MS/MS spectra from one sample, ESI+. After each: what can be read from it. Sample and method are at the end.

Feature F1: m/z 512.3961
- Tall (25-100%): 102.091 [C5H12NO+] / 123.117 [C9H15+] / 255.232 [C16H31O2+] / 312.290 [C19H38NO2+] / 512.395 [precursor]
- Medium (5-25%): 81.070 [C6H9+]
- Short (0-5%): 84.081 [C5H10N+] / 89.060 / 95.086 / 101.023 / 133.086 / 140.068 / 227.822 / 272.257 / 286.900 / 338.305
Likely formula C29H53NO6 ([M+H]+, ion C29H54NO6+). Confidence 0.77. RT 319 s.
Ranked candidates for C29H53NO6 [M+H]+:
  CCCCCCCCCCCCCC(=O)OCCN1C(C)(C)CC(OC(=O)CCC(=O)O)CC1(C)C (in silico), p=17%
  none of these, p=83%

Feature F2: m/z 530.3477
- Tall (25-100%): 133.101 [C10H13+] / 171.101 [C9H15O3+] / 319.110 / 375.172
- Medium (5-25%): 85.065 [C5H9O+] / 111.081 [C7H11O+] / 149.096 [C10H13O+] / 189.112 [C9H17O4+] / 204.914 / 239.880 / 282.103 / 431.235
- Short (0-5%): 91.054 [C7H7+] / 122.908 / 123.115 / 128.927 / 140.044 / 165.841 / 464.355
Likely formula C31H44O6 ([M+NH4]+, ion C31H48NO6+). Likely class: Benzene and substituted derivatives. A better scan would help confirm this. Confidence 0.84. RT 331 s.

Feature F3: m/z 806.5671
- Tall (25-100%): 184.074 [C5H15NO4P+]
- Medium (5-25%): 86.097 [C5H12N+] / 125.000 [C2H6O4P+] / 146.982 / 304.263 [C20H34NO+] / 623.500 [C34H72O7P+]
- Short (0-5%): 81.070 / 117.924 / 373.006 / 443.770 / 690.964 / 695.301 / 739.356 / 742.226 / 747.483
Likely formula C46H80NO8P ([M+H]+, ion C46H81NO8P+). Likely class: Glycerophospholipids. Confidence 0.89. RT 329 s.

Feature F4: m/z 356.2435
- Tall (25-100%): 209.118 [C12H17O3+] / 237.112 / 269.138 [C14H21O5+ loss of C5H13N] / 325.201 [C18H29O5+ loss of CH5N]
- Medium (5-25%): 293.175 [C17H25O4+ loss of C2H9NO]
- Short (0-5%): 85.087 / 93.071 / 153.055 / 187.112 / 275.201 / 280.233 / 287.235 / 315.199
Ion formula probably C19H34NO5+. This ion alone may not settle the call. Confidence 0.81. RT 305 s.

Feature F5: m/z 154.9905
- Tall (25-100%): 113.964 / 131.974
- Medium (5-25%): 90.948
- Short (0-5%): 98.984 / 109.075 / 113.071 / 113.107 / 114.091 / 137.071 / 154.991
Reads as inorganic or metal-containing ion. Confidence 0.80. RT 307 s.

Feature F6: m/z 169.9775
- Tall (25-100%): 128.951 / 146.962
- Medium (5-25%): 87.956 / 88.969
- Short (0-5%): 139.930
Reads as inorganic or metal-containing ion. Confidence 0.80. RT 292 s.

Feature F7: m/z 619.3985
- Tall (25-100%): 147.044 [C9H7O2+] / 165.055 [C9H9O3+] / 189.164 [C14H21+] / 201.164 [C15H21+] / 203.180 [C15H23+] / 437.341 [C30H45O2+]
- Medium (5-25%): 81.070 [C6H9+] / 83.086 [C6H11+] / 95.086 [C7H11+] / 107.086 [C8H11+] / 109.102 [C8H13+] / 119.049 [C8H7O+] / 119.085 [C9H11+] / 121.101 [C9H13+] / 123.117 [C9H15+] / 133.101 [C10H13+] / 135.116 [C10H15+] / 147.117 [C11H15+] / 149.133 [C11H17+] / 161.133 [C12H17+] / 163.148 [C12H19+] / 175.148 [C13H19+] / 177.164 [C13H21+] / 215.179 [C16H23+] / 391.336 [C29H43+] / 409.343
- Short (0-5%): 93.070 [C7H9+] / 145.101 / 159.118 / 173.133 [C13H17+] / 187.149 / 191.180 [C14H23+] / 213.164 / 247.170 / 261.184 [C17H25O2+] / 394.287
Tentatively 3-O-cis-Coumaroylmaslinic acid, CC1(C)CCC2(C(=O)O)CCC3(C)C(=CCC4C5(C)CC(O)C(OC(=O)C=Cc6ccc(O)cc6)C(C)(C)C5CCC43C)C2C1 or a related isomer (C39H54O6, [M+H]+). Likely class: Prenol lipids. Confidence 0.52. RT 328 s.
Ranked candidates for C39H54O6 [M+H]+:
  3-O-cis-Coumaroylmaslinic acid, CC1(C)CCC2(C(=O)O)CCC3(C)C(=CCC4C5(C)CC(O)C(OC(=O)C=Cc6ccc(O)cc6)C(C)(C)C5CCC43C)C2C1, p=17%
  CC1CCC2(C(=O)O)CCC3(C)C(=CCC4C5(C)CC(O)C(OC(=O)C=Cc6ccc(O)cc6)C(C)(C)C5CCC43C)C2C1C, p=9%
  none of these, p=74%

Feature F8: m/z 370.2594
- Tall (25-100%): 209.118 [C12H17O3+] / 237.112 / 269.139 [C14H21O5+] / 325.201 [C18H29O5+ loss of C2H7N]
- Medium (5-25%): 293.175 [C17H25O4+ loss of C3H11NO]
- Short (0-5%): 111.044 / 115.039 / 153.055 [C8H9O3+] / 181.049 [C9H9O4+] / 191.107 / 251.128
Ion formula probably C20H36NO5+. Confidence 0.58. RT 304 s.

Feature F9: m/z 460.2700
- Tall (25-100%): 133.065 [C9H9O+]
- Medium (5-25%): 113.060 [C6H9O2+] / 119.086 [C9H11+] / 135.081 [C9H11O+] / 263.128 [C15H19O4+] / 281.138 [C15H21O5+]
- Short (0-5%): 87.044 / 95.049 / 109.900 / 131.070 / 151.076 [C9H11O2+] / 179.866 / 371.393 / 419.087
Ion formula probably C26H38NO6+. Confidence 0.84. RT 300 s.

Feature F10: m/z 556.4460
- Tall (25-100%): 89.060 [C4H9O2+] / 117.091 [C6H13O2+] / 131.070 [C6H11O3+] / 133.086 [C6H13O3+]
- Medium (5-25%): 85.101 [C6H13+] / 101.096 [C6H13O+] / 103.075 [C5H11O2+] / 175.133 [C9H19O3+] / 177.112 [C8H17O4+]
- Short (0-5%): 87.044 [C4H7O2+]
Tentatively Octaethylene glycol monododecyl ether, CCCCCCCCCCCCOCCOCCOCCOCCOCCOCCOCCOCCO or a related isomer (C28H58O9, [M+NH4]+). Likely class: Organooxygen compounds. Confidence 0.69. RT 327 s.
Ranked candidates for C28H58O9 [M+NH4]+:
  Octaethylene glycol monododecyl ether, CCCCCCCCCCCCOCCOCCOCCOCCOCCOCCOCCOCCO, p=69%
  CCCCCCCCCCOCC(C)OCC(C)OCCOCCOCCOCCOCCOCCO, p=12%
  none of these, p=19%

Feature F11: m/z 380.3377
- Tall (25-100%): 89.060 / 133.086 / 195.123 [C8H19O5+] / 363.311 [C20H43O5+ loss of NH3]
- Medium (5-25%): 85.101 [C6H13+] / 151.096 [C6H15O4+] / 177.112
- Short (0-5%): 97.101 / 99.116 / 107.071 / 111.117 / 169.854 / 203.893 / 257.248 / 299.851 / 380.332
Likely 3,6,9,12-Tetraoxatetracosan-1-ol, CCCCCCCCCCCCOCCOCCOCCOCCO or a close isomer (C20H42O5, [M+NH4]+). Likely class: Organooxygen compounds. Confidence 0.83. RT 329 s.
Ranked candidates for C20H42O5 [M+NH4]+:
  3,6,9,12-Tetraoxatetracosan-1-ol, CCCCCCCCCCCCOCCOCCOCCOCCO, p=83%
  2-[2-[2-[2-(3-methylundecoxy)ethoxy]ethoxy]ethoxy]ethanol, CCCCCCCCC(C)CCOCCOCCOCCOCCO, p=6%
  none of these, p=11%

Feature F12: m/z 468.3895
- Tall (25-100%): 89.060 / 133.086
- Medium (5-25%): 85.101 [C6H13+] / 177.112 / 283.176 [C12H27O7+] / 311.295 / 368.352 [C23H46NO2+] / 451.363 [C24H51O7+ loss of NH3]
- Short (0-5%): 84.040 / 97.102 / 102.092 / 111.117 / 117.091 / 171.906 / 212.003 / 239.151 / 257.247 / 281.050 / 407.335 / 447.346
Likely formula C24H50O7 ([M+NH4]+, ion C24H54NO7+). Likely class: Organooxygen compounds. Confidence 0.81. RT 328 s.
Ranked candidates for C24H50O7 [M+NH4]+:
  Hexaethylene glycol monododecyl ether, CCCCCCCCCCCCOCCOCCOCCOCCOCCOCCO, p=38%
  CCCCCCCCCCC(C)OCCOCCOCCOCCOCCOCCO (in silico), p=5%
  none of these, p=57%

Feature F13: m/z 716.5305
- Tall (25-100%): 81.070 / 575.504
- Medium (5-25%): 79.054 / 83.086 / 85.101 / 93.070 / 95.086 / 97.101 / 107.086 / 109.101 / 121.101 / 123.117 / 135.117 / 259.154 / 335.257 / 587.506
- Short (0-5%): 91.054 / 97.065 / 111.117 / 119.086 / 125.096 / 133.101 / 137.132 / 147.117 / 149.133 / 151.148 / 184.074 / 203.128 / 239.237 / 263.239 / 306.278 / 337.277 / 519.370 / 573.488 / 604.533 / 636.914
Ranked ion formulas (unconfirmed): C39H74NO10+ (score 0.70, explains 90%). Assuming C39H74NO10+: peaks explained: 587.506 C38H67O4+, 575.504 C37H67O4+, 259.154 C13H23O5+, 135.117 C10H15+, 123.117 C9H15+, 121.101 C9H13+, 109.101 C8H13+, 107.086 C8H11+, 97.101 C7H13+, 95.086 C7H11+, 93.070 C7H9+, 85.101 C6H13+, 83.086 C6H11+, 81.070 C6H9+, 79.054 C6H7+. RT 330 s.

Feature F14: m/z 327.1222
- Tall (25-100%): 271.096 [C16H15O4+ loss of C3H4O] / 327.122 [precursor]
- Medium (5-25%): 239.070 [C15H11O3+ loss of C4H8O2] / 253.086 [C16H13O3+ loss of C3H6O2] / 259.096 [C15H15O4+ loss of C4H4O] / 285.112 [C17H17O4+ loss of C2H2O] / 297.109 / 312.099 [C18H16O5+•]
- Short (0-5%): 81.070 [C6H9+] / 89.915 / 95.016 / 95.086 [C7H11+] / 96.112 / 98.985 / 99.855 / 105.070 [C8H9+] / 109.101 [C8H13+] / 159.164 / 192.991 / 203.034 [C11H7O4+] / 217.049 [C12H9O4+] / 311.093 [C18H15O5+ loss of CH4]
Likely formula C19H18O5 ([M+H]+, ion C19H19O5+). Confidence 0.85. RT 324 s.

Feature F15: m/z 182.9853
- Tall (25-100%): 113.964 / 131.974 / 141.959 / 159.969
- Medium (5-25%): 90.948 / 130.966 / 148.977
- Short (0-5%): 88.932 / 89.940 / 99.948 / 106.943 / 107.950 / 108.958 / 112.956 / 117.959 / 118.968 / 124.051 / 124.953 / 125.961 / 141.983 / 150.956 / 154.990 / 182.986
Reads as inorganic or metal-containing ion. Confidence 0.80. RT 312 s.

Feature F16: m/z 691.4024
- Tall (25-100%): 691.402 [precursor]
- Medium (5-25%): 81.070 [C6H9+] / 95.085 [C7H11+] / 109.101 [C8H13+] / 413.178 [C18H30NaO9+] / 519.292 [C27H44NaO8+] / 550.493 / 576.505
- Short (0-5%): 83.086 [C6H11+] / 85.029 [C4H5O2+] / 91.039 [C3H7O3+] / 94.970 / 96.946 / 97.101 [C7H13+] / 105.070 [C8H9+] / 121.101 [C9H13+] / 175.149 [C13H19+] / 195.099 [C9H16NaO3+] / 351.892 / 597.771
Ion formula probably C36H60NaO11+. Confidence 0.70. RT 327 s.

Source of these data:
Organism or sample type: Cucumis melo
MS platform: Q Exactive
Sample: material: root; treatment: Pseudomonas 3610
Title: bacterized plants
Tags: Bacterized plants
